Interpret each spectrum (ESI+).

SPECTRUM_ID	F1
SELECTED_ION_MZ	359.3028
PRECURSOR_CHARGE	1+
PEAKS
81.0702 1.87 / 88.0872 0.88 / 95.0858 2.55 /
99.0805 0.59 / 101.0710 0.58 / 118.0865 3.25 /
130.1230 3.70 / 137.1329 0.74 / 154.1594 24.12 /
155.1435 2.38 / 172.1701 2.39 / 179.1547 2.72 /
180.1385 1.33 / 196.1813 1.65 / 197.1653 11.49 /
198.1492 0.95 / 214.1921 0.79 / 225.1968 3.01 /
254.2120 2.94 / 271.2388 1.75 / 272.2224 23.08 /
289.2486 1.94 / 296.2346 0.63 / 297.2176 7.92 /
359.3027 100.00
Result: Best ion formula, uncertain: C18H39N4O3+. Another ion of the same compound would help confirm this. (p = 0.73). Eluted at 5.4 min.
Peaks:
81.0702 C6H9+
95.0858 C7H11+
118.0865 C5H12NO2+
130.1230 C7H16NO+
154.1594 C10H20N+
155.1435 C10H19O+
172.1701 C10H22NO+ (C8H17N3O2 lost)
179.1547 C11H19N2+ (C7H20N2O3 lost)
180.1385 C11H18NO+ (C7H21N3O2 lost)
196.1813 C11H22N3+ (C7H17NO3 lost)
197.1653 C11H21N2O+ (C7H18N2O2 lost)
225.1968 C13H25N2O+ (C5H14N2O2 lost)
254.2120 C15H28NO2+ (C3H11N3O lost)
271.2388 C15H31N2O2+ (C3H8N2O lost)
272.2224 C15H30NO3+ (C3H9N3 lost)
289.2486 C15H33N2O3+ (C3H6N2 lost)
359.3027 C18H39N4O3+ precursor

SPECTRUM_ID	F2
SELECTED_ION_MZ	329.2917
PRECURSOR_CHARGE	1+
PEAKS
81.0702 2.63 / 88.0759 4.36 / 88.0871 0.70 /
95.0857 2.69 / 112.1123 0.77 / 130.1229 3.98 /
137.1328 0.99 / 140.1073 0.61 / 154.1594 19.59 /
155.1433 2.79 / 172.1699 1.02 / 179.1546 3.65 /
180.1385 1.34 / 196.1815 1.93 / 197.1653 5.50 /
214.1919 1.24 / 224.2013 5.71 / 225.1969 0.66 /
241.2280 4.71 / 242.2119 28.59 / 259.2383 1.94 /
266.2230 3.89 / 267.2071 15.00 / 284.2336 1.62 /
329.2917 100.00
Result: Small ions: 154.1594 C10H20N+, 130.1229 C7H16NO+, 95.0857 C7H11+, 88.0759 C4H10NO+, 81.0702 C6H9+. Tentative formulas, best first: C17H37N4O2+ (score 0.36, explains 91%). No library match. Eluted at 5.4 min.

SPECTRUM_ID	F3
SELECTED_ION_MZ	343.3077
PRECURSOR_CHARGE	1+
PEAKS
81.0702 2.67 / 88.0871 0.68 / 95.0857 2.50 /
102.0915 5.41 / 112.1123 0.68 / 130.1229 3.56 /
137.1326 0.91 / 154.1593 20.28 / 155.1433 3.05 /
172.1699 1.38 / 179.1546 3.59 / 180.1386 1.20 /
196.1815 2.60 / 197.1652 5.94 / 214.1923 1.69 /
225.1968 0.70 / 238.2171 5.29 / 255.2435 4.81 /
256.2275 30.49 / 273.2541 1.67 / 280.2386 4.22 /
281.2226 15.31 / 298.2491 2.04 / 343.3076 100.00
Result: Best ion formula, uncertain: C18H39N4O2+. Another ion of the same compound would help confirm this. (p = 0.79). Eluted at 6.0 min.
Peaks:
81.0702 C6H9+
95.0857 C7H11+
102.0915 C5H12NO+
130.1229 C7H16NO+
154.1593 C10H20N+ (C8H19N3O2 lost)
155.1433 C10H19O+ (C8H20N4O lost)
172.1699 C10H22NO+ (C8H17N3O lost)
179.1546 C11H19N2+ (C7H20N2O2 lost)
196.1815 C11H22N3+ (C7H17NO2 lost)
197.1652 C11H21N2O+ (C7H18N2O lost)
214.1923 C11H24N3O+ (C7H15NO lost)
238.2171 C15H28NO+ (C3H11N3O lost)
255.2435 C15H31N2O+ (C3H8N2O lost)
256.2275 C15H30NO2+ (C3H9N3 lost)
273.2541 C15H33N2O2+ (C3H6N2 lost)
280.2386 C16H30N3O+ (C2H9NO lost)
298.2491 C16H32N3O2+ (C2H7N lost)
343.3076 C18H39N4O2+ precursor

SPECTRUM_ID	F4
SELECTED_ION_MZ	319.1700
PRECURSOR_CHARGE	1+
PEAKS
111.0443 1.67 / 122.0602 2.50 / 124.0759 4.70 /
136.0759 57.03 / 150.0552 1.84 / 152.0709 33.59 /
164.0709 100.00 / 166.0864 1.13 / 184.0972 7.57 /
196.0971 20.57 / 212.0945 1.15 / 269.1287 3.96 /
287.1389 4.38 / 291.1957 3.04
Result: No confident formula. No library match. Eluted at 5.5 min.

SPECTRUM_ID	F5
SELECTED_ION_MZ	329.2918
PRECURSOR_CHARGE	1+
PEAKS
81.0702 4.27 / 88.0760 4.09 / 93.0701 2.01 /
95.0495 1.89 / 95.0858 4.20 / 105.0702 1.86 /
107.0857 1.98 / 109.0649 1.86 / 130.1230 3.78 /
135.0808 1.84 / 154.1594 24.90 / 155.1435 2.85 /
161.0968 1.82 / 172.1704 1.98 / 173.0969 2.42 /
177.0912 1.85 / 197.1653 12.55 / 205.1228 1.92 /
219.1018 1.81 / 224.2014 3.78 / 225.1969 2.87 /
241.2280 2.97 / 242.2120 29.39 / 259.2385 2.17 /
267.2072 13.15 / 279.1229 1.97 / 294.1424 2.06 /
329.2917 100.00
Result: Small ions: 172.1704 C10H22NO+, 154.1594 C10H20N+, 130.1230 C7H16NO+, 109.0649 C7H9O+, 107.0857 C8H11+, 105.0702 C8H9+, 95.0858 C7H11+, 95.0495 C6H7O+, 93.0701 C7H9+, 88.0760 C4H10NO+, 81.0702 C6H9+. Tentative formulas, best first: C17H37N4O2+ (score 0.38, explains 82%). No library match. Eluted at 5.7 min.

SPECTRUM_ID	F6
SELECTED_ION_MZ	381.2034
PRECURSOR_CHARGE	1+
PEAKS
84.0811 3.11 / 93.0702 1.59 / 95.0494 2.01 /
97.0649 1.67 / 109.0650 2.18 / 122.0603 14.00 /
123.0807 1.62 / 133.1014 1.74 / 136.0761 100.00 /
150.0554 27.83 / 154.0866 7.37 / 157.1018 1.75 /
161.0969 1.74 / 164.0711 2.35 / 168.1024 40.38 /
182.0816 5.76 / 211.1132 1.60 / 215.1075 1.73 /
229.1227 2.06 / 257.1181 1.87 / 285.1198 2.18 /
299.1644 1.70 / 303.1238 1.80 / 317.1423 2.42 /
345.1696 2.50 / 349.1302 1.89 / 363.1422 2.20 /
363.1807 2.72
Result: Small ions: 168.1024 C9H14NO2+, 154.0866 C8H12NO2+, 136.0761 C8H10NO+, 122.0603 C7H8NO+. Tentative formulas, best first: C19H29N2O6+ (score 0.12, explains 82%). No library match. Eluted at 5.9 min.

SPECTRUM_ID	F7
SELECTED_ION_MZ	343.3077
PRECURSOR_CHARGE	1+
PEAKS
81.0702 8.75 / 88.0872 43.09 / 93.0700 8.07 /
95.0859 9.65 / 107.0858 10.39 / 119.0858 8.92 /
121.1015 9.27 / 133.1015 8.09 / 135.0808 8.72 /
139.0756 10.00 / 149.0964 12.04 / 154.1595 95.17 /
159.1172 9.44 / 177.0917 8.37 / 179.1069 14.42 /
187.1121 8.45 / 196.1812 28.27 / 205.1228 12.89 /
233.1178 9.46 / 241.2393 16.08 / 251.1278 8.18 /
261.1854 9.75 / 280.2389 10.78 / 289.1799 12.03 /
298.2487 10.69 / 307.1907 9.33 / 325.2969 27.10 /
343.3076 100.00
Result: Neutral losses: H2O to 325.2969, C2H7N to 298.2487. Tentative formulas, best first: C18H39N4O2+ (score 0.80, explains 80%). If right, neutral C18H38N4O2, [M+H]+. Under C18H39N4O2+: peaks explained: 325.2969 C18H37N4O+, 298.2487 C16H32N3O2+, 280.2389 C16H30N3O+, 241.2393 C13H29N4+, 196.1812 C11H22N3+, 187.1121 C13H15O+, 179.1069 C11H15O2+, 177.0917 C11H13O2+, 159.1172 C12H15+, 154.1595 C10H20N+, 149.0964 C10H13O+, 139.0756 C8H11O2+, 135.0808 C9H11O+, 133.1015 C10H13+, 121.1015 C9H13+, 119.0858 C9H11+, 107.0858 C8H11+, 95.0859 C7H11+, 93.0700 C7H9+, 88.0872 C3H10N3+, 81.0702 C6H9+. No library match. Eluted at 5.5 min.

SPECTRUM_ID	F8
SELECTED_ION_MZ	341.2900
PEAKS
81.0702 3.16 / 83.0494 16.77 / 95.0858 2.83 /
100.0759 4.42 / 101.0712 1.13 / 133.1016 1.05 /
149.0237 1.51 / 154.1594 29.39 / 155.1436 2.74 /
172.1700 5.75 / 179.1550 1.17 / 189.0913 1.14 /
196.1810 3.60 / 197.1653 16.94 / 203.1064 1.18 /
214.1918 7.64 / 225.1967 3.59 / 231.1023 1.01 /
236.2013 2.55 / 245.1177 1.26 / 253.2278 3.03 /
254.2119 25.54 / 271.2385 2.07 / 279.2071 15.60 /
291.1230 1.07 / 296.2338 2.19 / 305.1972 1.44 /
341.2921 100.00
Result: Small ions: 172.1700 C10H22NO+, 154.1594 C10H20N+, 100.0759 C5H10NO+, 95.0858 C7H11+, 83.0494 C5H7O+, 81.0702 C6H9+. No confident formula. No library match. Eluted at 6.2 min.

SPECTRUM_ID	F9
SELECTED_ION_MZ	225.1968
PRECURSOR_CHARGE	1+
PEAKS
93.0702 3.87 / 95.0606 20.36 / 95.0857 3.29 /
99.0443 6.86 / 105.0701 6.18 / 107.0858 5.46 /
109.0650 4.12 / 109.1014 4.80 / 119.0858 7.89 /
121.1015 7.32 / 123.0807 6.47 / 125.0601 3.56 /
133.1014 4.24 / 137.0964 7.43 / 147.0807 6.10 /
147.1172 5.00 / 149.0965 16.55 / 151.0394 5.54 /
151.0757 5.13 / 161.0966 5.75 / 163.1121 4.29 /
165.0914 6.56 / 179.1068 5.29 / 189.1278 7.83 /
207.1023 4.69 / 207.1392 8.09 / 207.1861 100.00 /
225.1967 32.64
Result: Likely formula C13H24N2O ([M+H]+, ion C13H25N2O+). (p = 0.77). Eluted at 5.4 min.
Peaks:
95.0606 C5H7N2+ (C8H18O lost)
105.0701 C8H9+ (C5H16N2O lost)
107.0858 C8H11+ (C5H14N2O lost)
109.0650 C7H9O+ (C6H16N2 lost)
109.1014 C8H13+ (C5H12N2O lost)
119.0858 C9H11+ (C4H14N2O lost)
121.1015 C9H13+ (C4H12N2O lost)
123.0807 C8H11O+ (C5H14N2 lost)
133.1014 C10H13+ (C3H12N2O lost)
137.0964 C9H13O+ (C4H12N2 lost)
147.1172 C11H15+ (C2H10N2O lost)
207.1861 C13H23N2+ (H2O lost)
225.1967 C13H25N2O+ precursor

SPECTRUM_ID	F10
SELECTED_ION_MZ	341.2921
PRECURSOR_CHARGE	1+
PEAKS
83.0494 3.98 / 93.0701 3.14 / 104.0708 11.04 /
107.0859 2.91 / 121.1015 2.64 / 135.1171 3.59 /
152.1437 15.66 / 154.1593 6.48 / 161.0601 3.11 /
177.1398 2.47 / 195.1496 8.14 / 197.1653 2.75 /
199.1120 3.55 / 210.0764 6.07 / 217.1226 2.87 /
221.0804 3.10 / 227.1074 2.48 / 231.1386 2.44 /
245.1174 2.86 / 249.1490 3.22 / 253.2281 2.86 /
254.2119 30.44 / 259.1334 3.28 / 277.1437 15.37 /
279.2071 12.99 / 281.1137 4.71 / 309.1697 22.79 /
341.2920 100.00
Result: Best ion formula, uncertain: C21H38N2Na+. Another ion of the same compound would help confirm this. Eluted at 5.8 min.

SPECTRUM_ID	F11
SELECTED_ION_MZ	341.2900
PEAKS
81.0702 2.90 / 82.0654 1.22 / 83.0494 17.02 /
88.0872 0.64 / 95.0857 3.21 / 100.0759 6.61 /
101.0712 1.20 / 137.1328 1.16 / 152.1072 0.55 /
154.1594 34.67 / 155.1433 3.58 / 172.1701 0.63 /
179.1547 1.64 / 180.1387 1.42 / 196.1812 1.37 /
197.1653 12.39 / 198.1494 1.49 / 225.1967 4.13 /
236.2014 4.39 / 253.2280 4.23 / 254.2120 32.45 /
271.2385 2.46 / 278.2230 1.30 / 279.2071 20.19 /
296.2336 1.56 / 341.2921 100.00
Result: Small ions: 154.1594 C10H20N+, 100.0759 C5H10NO+, 95.0857 C7H11+, 83.0494 C5H7O+, 81.0702 C6H9+. No confident formula. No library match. Eluted at 6.1 min.

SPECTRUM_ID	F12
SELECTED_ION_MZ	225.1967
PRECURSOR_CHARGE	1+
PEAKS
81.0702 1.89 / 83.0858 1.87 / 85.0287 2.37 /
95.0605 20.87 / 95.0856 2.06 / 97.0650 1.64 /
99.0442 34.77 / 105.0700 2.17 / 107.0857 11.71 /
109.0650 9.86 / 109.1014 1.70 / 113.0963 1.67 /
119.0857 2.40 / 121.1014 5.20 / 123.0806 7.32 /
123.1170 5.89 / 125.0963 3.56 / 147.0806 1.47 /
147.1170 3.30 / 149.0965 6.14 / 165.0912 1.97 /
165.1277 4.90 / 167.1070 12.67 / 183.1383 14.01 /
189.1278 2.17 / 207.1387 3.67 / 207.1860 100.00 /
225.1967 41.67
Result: Likely formula C13H24N2O ([M+H]+, ion C13H25N2O+). (p = 0.79). Eluted at 5.2 min.
Peaks:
95.0605 C5H7N2+ (C8H18O lost)
107.0857 C8H11+ (C5H14N2O lost)
109.0650 C7H9O+ (C6H16N2 lost)
121.1014 C9H13+ (C4H12N2O lost)
123.0806 C8H11O+ (C5H14N2 lost)
123.1170 C9H15+ (C4H10N2O lost)
165.1277 C11H17O+ (C2H8N2 lost)
207.1860 C13H23N2+ (H2O lost)
225.1967 C13H25N2O+ precursor

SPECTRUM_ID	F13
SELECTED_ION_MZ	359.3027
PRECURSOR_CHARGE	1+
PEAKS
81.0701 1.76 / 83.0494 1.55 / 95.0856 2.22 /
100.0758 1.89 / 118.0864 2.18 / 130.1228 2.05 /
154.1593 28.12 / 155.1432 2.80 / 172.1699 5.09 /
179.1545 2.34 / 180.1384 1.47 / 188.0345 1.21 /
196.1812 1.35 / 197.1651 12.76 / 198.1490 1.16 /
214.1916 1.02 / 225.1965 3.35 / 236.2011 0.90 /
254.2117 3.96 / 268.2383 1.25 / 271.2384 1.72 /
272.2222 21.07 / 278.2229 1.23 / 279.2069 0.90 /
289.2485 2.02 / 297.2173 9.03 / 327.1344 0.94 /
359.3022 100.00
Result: Best ion formula, uncertain: C18H39N4O3+. Another ion of the same compound would help confirm this. (p = 0.76). Eluted at 5.5 min.
Peaks:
81.0701 C6H9+
83.0494 C5H7O+
95.0856 C7H11+
100.0758 C5H10NO+
118.0864 C5H12NO2+
130.1228 C7H16NO+
154.1593 C10H20N+
155.1432 C10H19O+
172.1699 C10H22NO+ (C8H17N3O2 lost)
179.1545 C11H19N2+ (C7H20N2O3 lost)
180.1384 C11H18NO+ (C7H21N3O2 lost)
196.1812 C11H22N3+ (C7H17NO3 lost)
197.1651 C11H21N2O+ (C7H18N2O2 lost)
198.1490 C11H20NO2+ (C7H19N3O lost)
225.1965 C13H25N2O+ (C5H14N2O2 lost)
254.2117 C15H28NO2+ (C3H11N3O lost)
268.2383 C15H30N3O+ (C3H9NO2 lost)
271.2384 C15H31N2O2+ (C3H8N2O lost)
272.2222 C15H30NO3+ (C3H9N3 lost)
278.2229 C16H28N3O+ (C2H11NO2 lost)
289.2485 C15H33N2O3+ (C3H6N2 lost)
359.3022 C18H39N4O3+ precursor

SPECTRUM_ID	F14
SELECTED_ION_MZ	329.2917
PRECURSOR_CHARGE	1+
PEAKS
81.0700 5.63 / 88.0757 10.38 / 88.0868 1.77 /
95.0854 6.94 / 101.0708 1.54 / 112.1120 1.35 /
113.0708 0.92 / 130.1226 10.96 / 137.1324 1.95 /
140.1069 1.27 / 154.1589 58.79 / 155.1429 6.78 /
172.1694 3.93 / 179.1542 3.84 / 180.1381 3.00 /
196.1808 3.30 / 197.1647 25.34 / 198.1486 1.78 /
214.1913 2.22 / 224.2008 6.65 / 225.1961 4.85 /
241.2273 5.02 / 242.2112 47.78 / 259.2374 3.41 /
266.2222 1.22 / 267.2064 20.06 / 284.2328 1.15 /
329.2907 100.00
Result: Small ions: 172.1694 C10H22NO+, 154.1589 C10H20N+, 130.1226 C7H16NO+, 95.0854 C7H11+, 88.0757 C4H10NO+, 81.0700 C6H9+. Tentative formulas, best first: C17H37N4O2+ (score 0.36, explains 83%). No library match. Eluted at 5.5 min.

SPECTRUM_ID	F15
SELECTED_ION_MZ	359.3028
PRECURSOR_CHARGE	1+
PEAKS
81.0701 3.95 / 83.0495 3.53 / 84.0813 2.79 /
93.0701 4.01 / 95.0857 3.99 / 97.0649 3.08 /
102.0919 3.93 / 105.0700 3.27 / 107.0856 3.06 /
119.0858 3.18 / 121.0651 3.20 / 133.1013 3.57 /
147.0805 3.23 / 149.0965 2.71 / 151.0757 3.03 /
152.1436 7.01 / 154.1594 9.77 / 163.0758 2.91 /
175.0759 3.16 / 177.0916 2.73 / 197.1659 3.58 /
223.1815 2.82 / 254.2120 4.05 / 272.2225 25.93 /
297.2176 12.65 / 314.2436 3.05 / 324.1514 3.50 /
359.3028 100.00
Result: Small ions: 154.1594 C10H20N+, 152.1436 C10H18N+, 151.0757 C9H11O2+, 149.0965 C10H13O+, 147.0805 C10H11O+, 133.1013 C10H13+, 121.0651 C8H9O+, 119.0858 C9H11+, 107.0856 C8H11+, 105.0700 C8H9+, 102.0919 C5H12NO+, 97.0649 C6H9O+, 95.0857 C7H11+, 93.0701 C7H9+, 84.0813 C5H10N+, 83.0495 C5H7O+, 81.0701 C6H9+. Tentative formulas, best first: C18H39N4O3+ (score 0.08, explains 84%). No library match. Eluted at 5.3 min.

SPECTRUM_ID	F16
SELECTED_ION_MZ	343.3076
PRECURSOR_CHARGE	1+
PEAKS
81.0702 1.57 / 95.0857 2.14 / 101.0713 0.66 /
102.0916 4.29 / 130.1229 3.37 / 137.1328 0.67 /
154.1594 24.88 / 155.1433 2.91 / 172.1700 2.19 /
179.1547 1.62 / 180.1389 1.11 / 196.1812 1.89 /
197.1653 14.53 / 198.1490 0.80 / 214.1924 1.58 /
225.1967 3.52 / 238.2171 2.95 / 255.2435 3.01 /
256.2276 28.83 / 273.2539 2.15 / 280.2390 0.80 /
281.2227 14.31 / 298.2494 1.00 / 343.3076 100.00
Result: Small ions: 172.1700 C10H22NO+, 154.1594 C10H20N+, 130.1229 C7H16NO+, 102.0916 C5H12NO+, 95.0857 C7H11+, 81.0702 C6H9+. Tentative formulas, best first: C18H39N4O2+ (score 0.36, explains 91%). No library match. Eluted at 6.2 min.

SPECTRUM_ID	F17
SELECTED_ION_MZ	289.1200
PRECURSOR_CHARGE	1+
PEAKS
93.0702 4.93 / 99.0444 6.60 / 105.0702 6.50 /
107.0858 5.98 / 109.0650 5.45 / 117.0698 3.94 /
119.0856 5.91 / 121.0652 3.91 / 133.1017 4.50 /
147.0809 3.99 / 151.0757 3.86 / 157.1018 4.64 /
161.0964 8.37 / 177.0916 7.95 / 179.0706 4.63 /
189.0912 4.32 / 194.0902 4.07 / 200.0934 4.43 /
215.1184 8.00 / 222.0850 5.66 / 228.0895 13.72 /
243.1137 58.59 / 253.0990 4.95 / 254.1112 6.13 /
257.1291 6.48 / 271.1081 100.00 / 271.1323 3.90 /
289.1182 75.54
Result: Neutral losses: CH2O2 to 243.1137. Small ions: 119.0856 C9H11+, 109.0650 C7H9O+, 107.0858 C8H11+, 105.0702 C8H9+, 99.0444 C5H7O2+. No confident formula. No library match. Eluted at 5.2 min.

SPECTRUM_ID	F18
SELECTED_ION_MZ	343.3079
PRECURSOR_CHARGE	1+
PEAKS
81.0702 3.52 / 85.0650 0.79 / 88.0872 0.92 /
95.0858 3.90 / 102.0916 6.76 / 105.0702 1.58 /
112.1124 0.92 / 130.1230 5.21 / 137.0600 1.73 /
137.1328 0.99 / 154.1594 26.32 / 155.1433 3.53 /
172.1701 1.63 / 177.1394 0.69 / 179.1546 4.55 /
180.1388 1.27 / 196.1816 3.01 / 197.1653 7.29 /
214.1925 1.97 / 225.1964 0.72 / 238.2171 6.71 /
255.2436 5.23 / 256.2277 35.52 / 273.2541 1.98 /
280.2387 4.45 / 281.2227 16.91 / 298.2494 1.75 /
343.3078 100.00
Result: Small ions: 154.1594 C10H20N+, 130.1230 C7H16NO+, 102.0916 C5H12NO+, 95.0858 C7H11+, 81.0702 C6H9+. No confident formula. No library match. Eluted at 6.1 min.

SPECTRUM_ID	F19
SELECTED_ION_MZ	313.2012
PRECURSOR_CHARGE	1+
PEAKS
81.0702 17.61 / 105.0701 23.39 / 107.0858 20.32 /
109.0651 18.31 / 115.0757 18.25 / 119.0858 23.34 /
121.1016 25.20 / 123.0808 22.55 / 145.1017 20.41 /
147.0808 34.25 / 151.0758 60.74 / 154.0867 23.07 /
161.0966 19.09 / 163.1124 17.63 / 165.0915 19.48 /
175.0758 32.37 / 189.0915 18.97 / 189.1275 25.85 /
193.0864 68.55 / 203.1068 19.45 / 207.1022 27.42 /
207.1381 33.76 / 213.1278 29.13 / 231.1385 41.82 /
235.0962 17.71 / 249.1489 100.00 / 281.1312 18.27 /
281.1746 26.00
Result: Likely formula C17H28O5 ([M+H]+, ion C17H29O5+). (p = 0.80). Eluted at 6.0 min.
Ranked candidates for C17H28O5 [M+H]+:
0.11 Arteether, CCOC1OC2OC3(C)CCC4C(C)CCC(C1C)C24OO3
0.10 methyl 9-(2-methoxy-3,4-dimethyl-5-oxofuran-2-yl)nonanoate, COC(=O)CCCCCCCCC1(OC)OC(=O)C(C)=C1C
0.79 none of these
Peaks:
81.0702 C6H9+
105.0701 C8H9+
107.0858 C8H11+
109.0651 C7H9O+
115.0757 C6H11O2+ (C11H18O3 lost)
119.0858 C9H11+ (C8H18O5 lost)
121.1016 C9H13+ (C8H16O5 lost)
123.0808 C8H11O+ (C9H18O4 lost)
145.1017 C11H13+ (C6H16O5 lost)
147.0808 C10H11O+ (C7H18O4 lost)
151.0758 C9H11O2+ (C8H18O3 lost)
161.0966 C11H13O+ (C6H16O4 lost)
163.1124 C11H15O+ (C6H14O4 lost)
165.0915 C10H13O2+ (C7H16O3 lost)
207.1381 C13H19O2+ (C4H10O3 lost)
213.1278 C15H17O+ (C2H12O4 lost)
231.1385 C15H19O2+ (C2H10O3 lost)
249.1489 C15H21O3+ (C2H8O2 lost)
281.1746 C16H25O4+ (CH4O lost)

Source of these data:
Source given for the study: environmental samples
Mass spectrometer: Q Exactive
Sample: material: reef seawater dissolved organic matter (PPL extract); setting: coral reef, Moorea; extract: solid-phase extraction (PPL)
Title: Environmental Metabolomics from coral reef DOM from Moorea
